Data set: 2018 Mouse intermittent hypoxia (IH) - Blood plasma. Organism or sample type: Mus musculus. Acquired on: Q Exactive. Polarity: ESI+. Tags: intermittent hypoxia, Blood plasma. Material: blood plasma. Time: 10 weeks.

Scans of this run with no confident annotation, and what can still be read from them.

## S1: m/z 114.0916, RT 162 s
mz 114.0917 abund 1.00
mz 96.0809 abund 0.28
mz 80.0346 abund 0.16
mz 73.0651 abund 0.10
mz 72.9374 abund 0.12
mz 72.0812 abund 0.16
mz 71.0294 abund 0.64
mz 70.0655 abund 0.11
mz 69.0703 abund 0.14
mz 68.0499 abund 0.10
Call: Losses from the precursor: H2O to 96.0809, C2H2O to 72.0812, CH3NO to 69.0703, C2H6O to 68.0499. Ion C6H12NO+, likely [M+H]+ of C6H11NO; structure open. Confidence 0.76.

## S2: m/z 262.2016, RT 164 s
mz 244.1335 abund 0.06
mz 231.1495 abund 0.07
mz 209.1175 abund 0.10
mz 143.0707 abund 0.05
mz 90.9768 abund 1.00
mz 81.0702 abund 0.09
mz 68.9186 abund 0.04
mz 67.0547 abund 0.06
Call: No confident formula. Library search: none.

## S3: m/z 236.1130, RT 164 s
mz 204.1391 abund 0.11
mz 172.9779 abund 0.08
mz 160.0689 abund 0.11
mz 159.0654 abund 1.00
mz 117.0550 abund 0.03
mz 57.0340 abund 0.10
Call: Tentatively triacetin, CC(=O)OCC(COC(C)=O)OC(C)=O (C9H14O6, [M+NH4]+). Confidence 0.54.
Ranked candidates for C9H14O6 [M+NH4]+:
- triacetin, CC(=O)OCC(COC(C)=O)OC(C)=O, p=0.54
- other, p=0.46

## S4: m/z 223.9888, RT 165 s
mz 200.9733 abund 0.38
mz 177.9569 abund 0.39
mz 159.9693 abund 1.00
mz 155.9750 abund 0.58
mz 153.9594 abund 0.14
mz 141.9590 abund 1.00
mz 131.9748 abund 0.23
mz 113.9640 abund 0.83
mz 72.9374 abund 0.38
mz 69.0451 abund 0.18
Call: Reads as inorganic or metal-containing ion. Confidence 0.80.

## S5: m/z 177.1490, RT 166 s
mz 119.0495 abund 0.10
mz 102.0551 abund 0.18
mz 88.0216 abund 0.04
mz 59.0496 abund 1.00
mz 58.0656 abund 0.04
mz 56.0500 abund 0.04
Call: Ion C9H21O3+, likely [M+H]+ of C9H20O3; structure open. Class: Organooxygen compounds. Confidence 0.80.
Ranked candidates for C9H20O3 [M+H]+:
- 1-(1-propoxypropan-2-yloxy)propan-2-ol, CCCOCC(C)OCC(C)O, p=0.21
- other, p=0.79

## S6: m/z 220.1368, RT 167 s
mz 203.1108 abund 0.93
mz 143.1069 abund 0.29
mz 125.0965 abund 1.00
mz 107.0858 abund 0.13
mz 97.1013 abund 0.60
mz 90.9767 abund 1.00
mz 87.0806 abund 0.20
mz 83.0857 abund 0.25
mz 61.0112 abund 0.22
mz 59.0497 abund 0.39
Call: Losses from the precursor: NH3 to 203.1108. The ion is C10H22NO2S+. Confidence 0.96.

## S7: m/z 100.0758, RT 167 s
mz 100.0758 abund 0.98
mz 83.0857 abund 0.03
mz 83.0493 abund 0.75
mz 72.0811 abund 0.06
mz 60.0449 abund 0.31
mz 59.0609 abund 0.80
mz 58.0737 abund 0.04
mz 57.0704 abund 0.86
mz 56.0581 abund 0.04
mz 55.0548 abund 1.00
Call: Losses from the precursor: NH3 to 83.0493, HNCO to 57.0704, CH3NO to 55.0548. Ion C5H10NO+, likely [M+H]+ of C5H9NO; structure open. Confidence 0.80.
Ranked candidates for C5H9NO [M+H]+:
- 2-methylbut-2-enamide, CC=C(C)C(N)=O, p=0.18
- other, p=0.82

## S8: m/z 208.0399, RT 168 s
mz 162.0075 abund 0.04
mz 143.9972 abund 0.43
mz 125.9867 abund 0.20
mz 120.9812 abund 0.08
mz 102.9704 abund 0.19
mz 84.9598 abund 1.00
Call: Reads as calcium adduct ion (CaC7H10N3O2+). Confidence 0.80.

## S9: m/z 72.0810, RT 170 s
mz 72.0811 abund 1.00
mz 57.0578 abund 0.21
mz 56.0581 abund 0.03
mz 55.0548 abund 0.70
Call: Losses from the precursor: NH3 to 55.0548. Best ion formula, uncertain: C4H10N+. Confidence 0.87.

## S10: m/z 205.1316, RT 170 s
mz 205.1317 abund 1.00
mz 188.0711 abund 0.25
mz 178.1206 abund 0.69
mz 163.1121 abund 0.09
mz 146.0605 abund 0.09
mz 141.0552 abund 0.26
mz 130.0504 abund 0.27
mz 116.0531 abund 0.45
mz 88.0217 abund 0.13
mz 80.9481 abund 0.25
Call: Losses from the precursor: HCN to 178.1206. The ion is C10H18N2NaO+. This scan alone may not settle the call.

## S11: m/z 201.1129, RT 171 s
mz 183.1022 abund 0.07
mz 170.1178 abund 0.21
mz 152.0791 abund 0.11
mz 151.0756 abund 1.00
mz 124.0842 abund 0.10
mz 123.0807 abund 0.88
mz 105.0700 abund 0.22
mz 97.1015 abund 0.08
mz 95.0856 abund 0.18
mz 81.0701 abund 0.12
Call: Ion C10H17O4+, likely [M+H]+ of C10H16O4; structure open. Confidence 0.89.
Ranked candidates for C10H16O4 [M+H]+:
- COC(=O)C1C(CC=O)CC(O)C1C, p=0.13
- COC(=O)C1CC2CCC1C(O)C2O, p=0.05
- 2-(4-methoxycarbonylcyclohexyl)acetic acid, COC(=O)C1CCC(CC(=O)O)CC1, p=0.04
- methyl 5-(5-oxooxolan-2-yl)pentanoate, COC(=O)CCCCC1CCC(=O)O1, p=0.03
- other, p=0.75

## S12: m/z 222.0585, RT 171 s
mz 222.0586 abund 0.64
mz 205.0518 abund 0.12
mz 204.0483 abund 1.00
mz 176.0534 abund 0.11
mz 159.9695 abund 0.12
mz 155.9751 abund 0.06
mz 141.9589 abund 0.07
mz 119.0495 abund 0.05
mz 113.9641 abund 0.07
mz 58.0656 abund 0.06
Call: Losses from the precursor: H2O to 204.0483, CH2O2 to 176.0534. Ion C11H12NO2S+, likely [M+H]+ of C11H11NO2S; structure open. Confidence 0.87.

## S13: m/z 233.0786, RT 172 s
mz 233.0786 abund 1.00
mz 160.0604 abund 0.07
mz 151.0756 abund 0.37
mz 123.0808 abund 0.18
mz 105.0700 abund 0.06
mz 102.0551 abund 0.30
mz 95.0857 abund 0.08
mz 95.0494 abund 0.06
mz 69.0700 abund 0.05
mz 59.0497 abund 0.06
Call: Tentatively COc1ccc(CCC(=O)O)cc1OC or a related isomer (C11H14O4, [M+Na]+). This scan alone may not settle the call. Confidence 0.52.
Ranked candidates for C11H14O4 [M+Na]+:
- COc1ccc(CCC(=O)O)cc1OC, p=0.10
- other, p=0.90

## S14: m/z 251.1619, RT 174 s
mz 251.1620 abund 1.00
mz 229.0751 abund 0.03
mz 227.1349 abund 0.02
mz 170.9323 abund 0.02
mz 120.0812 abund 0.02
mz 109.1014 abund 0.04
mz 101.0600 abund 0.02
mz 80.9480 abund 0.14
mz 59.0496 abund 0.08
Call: Low-mass fragments fit 109.1014 C8H13+, 101.0600 C5H9O2+, 59.0496 C3H7O+. No confident formula. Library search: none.

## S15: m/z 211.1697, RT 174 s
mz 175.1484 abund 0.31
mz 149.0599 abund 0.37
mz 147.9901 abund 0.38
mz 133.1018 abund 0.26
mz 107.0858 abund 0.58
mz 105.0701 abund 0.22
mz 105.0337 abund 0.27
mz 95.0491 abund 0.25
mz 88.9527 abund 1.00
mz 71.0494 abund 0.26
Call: Losses from the precursor: 2 H2O to 175.1484. Ion C13H23O2+, likely [M+H]+ of C13H22O2; structure open. Confidence 0.95.

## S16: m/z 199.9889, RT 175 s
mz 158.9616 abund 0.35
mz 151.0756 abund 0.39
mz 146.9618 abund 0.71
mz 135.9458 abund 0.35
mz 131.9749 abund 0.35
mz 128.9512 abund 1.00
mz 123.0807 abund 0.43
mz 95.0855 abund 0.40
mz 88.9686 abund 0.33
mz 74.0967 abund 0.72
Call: Reads as iron adduct ion (FeC6H7N3Na+). This scan alone may not settle the call. Confidence 0.94.

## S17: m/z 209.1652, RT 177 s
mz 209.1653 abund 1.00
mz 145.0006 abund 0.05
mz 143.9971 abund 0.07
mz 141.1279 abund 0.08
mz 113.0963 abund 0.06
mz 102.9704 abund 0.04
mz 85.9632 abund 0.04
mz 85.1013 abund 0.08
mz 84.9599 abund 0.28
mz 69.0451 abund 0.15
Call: Best ion formula, uncertain: C12H21N2O+.

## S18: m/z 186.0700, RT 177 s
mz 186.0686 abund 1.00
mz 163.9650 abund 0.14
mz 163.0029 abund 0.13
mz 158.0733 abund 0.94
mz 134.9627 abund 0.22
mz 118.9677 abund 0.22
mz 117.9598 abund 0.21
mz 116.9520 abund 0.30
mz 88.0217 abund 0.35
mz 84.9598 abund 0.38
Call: No confident formula. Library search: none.

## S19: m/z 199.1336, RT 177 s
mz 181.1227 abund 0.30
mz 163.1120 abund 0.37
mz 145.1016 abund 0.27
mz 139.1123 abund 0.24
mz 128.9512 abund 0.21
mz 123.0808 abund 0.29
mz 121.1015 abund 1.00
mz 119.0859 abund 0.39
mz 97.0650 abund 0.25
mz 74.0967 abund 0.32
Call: Losses from the precursor: H2O to 181.1227, 2 H2O to 163.1120, 3 H2O to 145.1016, C2H4O2 to 139.1123. Ion C11H19O3+, likely [M+H]+ of C11H18O3; structure open. This scan alone may not settle the call. Confidence 0.79.

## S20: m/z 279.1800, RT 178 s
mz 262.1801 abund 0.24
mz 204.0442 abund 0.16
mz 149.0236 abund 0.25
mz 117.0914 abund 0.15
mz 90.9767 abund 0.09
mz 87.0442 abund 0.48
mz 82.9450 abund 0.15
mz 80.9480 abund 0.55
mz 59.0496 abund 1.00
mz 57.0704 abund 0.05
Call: Ion C13H27O6+, likely [M+H]+ of C13H26O6; structure open. Confidence 0.86.

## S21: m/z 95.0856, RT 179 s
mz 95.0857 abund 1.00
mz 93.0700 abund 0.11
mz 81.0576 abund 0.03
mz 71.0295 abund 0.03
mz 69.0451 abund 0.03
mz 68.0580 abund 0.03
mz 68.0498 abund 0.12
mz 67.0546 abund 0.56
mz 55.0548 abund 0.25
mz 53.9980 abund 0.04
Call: Losses from the precursor: C2H4 to 67.0546. Ion C7H11+, likely [M+H-H2O]+ of C7H12O; structure open. This scan alone may not settle the call. Confidence 0.82.
Ranked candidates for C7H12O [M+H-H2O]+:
- 2E,4Z-Heptadien-1-ol, CCC=CC=CCO, p=0.19
- other, p=0.81

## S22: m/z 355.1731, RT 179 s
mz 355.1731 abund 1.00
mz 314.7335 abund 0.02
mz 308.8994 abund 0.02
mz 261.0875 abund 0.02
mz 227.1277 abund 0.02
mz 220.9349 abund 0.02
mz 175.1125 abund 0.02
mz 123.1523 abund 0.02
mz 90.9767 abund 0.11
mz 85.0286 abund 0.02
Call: Best ion formula, uncertain: C16H28NaO7+. The call may need more than this one scan.

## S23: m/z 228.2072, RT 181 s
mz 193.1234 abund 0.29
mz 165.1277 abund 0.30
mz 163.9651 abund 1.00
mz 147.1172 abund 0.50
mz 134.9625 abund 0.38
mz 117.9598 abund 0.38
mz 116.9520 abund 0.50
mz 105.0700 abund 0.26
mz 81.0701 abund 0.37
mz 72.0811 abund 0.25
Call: Low-mass fragments fit 81.0701 C6H9+, 72.0811 C4H10N+. No confident formula. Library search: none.

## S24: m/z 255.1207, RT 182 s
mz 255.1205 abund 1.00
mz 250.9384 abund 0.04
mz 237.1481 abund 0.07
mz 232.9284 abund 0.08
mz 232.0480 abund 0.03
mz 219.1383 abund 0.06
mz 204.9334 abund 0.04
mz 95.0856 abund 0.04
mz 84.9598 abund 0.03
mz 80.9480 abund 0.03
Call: The ion is C11H20NaO5+. Another ion of the same compound would help confirm this.

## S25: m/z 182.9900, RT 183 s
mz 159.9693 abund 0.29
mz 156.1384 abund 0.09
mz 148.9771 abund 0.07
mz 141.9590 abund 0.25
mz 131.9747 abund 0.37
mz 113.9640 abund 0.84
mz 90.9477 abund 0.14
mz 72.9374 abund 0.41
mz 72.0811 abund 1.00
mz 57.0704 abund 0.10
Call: Reads as inorganic or metal-containing ion. This scan alone may not settle the call. Confidence 0.78.

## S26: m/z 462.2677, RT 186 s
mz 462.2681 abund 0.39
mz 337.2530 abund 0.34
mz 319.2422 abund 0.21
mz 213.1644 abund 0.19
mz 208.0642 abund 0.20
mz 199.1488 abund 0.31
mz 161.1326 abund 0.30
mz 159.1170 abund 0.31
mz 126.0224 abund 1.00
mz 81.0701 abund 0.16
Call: Best ion formula, uncertain: C26H40NO4S+. Confidence 0.64.

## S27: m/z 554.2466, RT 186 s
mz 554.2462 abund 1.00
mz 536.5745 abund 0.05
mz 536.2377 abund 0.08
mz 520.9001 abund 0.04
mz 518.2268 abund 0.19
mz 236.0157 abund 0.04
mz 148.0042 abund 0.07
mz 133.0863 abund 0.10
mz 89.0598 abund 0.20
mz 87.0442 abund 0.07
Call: Losses from the precursor: H2O to 536.2377, 2 H2O to 518.2268. Low-mass fragments fit 133.0863 C6H13O3+, 89.0598 C4H9O2+, 87.0442 C4H7O2+. Often a marker: 133.0863 (polyethylene glycol unit), 89.0598 (polyethylene glycol unit); isomers are possible. No confident formula. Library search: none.

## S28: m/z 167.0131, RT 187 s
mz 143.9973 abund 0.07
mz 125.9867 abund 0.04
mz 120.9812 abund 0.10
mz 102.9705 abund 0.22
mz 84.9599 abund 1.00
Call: Reads as inorganic or metal-containing ion. Confidence 0.80.

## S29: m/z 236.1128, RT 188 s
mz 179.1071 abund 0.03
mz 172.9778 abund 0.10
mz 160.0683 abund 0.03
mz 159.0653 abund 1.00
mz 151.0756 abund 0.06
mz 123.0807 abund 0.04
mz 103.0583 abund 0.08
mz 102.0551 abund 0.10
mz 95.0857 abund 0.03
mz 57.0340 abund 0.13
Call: Tentatively triacetin, CC(=O)OCC(COC(C)=O)OC(C)=O (C9H14O6, [M+NH4]+). Confidence 0.53.
Ranked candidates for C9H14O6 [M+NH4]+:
- triacetin, CC(=O)OCC(COC(C)=O)OC(C)=O, p=0.53
- other, p=0.47

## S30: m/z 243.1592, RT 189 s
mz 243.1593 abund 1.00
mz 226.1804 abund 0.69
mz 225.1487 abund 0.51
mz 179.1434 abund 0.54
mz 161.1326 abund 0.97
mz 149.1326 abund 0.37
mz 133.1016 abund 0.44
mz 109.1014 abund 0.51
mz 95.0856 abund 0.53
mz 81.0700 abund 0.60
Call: Losses from the precursor: H2O to 225.1487, CH2O2 + H2O to 179.1434. Probably FA 13:2;O2, C13H22O4, as [M+H]+. Confidence 0.72.

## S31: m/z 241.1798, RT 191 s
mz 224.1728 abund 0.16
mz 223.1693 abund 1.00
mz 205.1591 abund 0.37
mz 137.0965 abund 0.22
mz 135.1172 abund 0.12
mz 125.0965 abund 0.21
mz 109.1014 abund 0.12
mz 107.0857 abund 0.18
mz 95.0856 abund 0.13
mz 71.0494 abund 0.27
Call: Losses from the precursor: H2O to 223.1693, 2 H2O to 205.1591. Ion C14H25O3+, likely [M+H]+ of C14H24O3; structure open. Confidence 0.75.

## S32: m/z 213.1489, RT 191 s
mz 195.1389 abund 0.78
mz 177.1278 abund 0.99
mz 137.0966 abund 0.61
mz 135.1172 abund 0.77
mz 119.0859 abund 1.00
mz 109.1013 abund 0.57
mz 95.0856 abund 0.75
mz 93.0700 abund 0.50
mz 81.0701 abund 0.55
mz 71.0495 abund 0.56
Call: Losses from the precursor: H2O to 195.1389, 2 H2O to 177.1278. Ion C12H21O3+, likely [M+H]+ of C12H20O3; structure open. Confidence 0.85.

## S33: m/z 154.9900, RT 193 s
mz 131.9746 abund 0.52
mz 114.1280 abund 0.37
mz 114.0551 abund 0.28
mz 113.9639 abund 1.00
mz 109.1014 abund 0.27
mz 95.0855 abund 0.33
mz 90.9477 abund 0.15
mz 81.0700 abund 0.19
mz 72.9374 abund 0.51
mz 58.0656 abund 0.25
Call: Reads as iron adduct ion (FeC4H7N2O+). Confidence 0.96.

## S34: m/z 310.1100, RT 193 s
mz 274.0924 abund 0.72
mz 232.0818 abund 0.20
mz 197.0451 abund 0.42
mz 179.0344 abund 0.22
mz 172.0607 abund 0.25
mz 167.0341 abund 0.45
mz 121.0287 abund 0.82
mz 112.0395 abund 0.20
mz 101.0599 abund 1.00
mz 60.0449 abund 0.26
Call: Low-mass fragments fit 112.0395 C5H6NO2+, 101.0599 C5H9O2+, 60.0449 C2H6NO+. No confident formula. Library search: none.
